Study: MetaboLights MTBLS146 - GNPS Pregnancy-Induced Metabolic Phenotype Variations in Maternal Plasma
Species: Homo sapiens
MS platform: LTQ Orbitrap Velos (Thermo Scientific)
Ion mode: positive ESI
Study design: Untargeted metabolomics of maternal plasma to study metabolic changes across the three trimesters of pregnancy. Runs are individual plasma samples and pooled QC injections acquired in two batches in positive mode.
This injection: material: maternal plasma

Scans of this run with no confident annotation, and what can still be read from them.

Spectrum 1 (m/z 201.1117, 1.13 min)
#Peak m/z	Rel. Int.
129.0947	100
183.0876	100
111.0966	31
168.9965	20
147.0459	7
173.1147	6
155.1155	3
Ion formula probably C10H17O4+. A better scan would help confirm this. Some main peaks are unassigned, so the spectrum may be mixed.

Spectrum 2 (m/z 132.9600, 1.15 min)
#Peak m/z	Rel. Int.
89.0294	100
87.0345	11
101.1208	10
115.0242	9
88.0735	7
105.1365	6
Likely inorganic or metal-containing ion. A better scan would help confirm this. (p = 0.78)

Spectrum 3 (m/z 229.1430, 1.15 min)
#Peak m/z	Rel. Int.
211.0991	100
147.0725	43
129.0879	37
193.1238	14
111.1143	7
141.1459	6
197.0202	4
Ion formula probably C12H21O4+. A better scan would help confirm this. Some main peaks are unassigned, so the spectrum may be mixed.

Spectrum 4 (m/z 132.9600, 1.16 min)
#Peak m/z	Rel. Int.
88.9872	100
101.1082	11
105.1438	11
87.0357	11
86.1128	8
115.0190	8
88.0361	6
Likely inorganic or metal-containing ion. A better scan would help confirm this. (p = 0.78)

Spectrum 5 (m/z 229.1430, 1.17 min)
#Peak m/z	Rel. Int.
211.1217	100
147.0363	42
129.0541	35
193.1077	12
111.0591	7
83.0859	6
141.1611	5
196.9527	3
Ion formula probably C12H21O4+. A better scan would help confirm this. Some main peaks are unassigned, so the spectrum may be mixed.

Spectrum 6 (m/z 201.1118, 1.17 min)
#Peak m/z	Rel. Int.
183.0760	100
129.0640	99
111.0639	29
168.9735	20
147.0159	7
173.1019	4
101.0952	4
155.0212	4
Ion formula probably C10H17O4+. A better scan would help confirm this. Some main peaks are unassigned, so the spectrum may be mixed.

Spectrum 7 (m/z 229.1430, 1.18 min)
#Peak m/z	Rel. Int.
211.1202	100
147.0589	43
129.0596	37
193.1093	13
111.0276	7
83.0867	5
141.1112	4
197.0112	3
The ion is C12H21O4+. A better scan would help confirm this. Some main peaks are unassigned, so the spectrum may be mixed.

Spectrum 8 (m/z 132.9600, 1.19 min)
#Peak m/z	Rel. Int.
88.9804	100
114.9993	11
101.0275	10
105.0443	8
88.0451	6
Likely inorganic or metal-containing ion. (p = 0.80)
